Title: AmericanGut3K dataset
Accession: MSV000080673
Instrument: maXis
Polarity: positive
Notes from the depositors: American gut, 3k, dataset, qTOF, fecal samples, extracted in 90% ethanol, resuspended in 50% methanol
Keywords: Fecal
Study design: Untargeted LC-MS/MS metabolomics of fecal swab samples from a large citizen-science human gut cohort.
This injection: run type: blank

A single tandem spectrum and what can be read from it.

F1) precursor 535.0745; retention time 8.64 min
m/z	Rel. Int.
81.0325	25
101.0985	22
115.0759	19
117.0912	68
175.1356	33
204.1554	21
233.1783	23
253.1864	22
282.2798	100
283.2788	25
Low-mass fragments fit 117.0912 C6H13O2+, 115.0759 C6H11O2+. No confident formula. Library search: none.
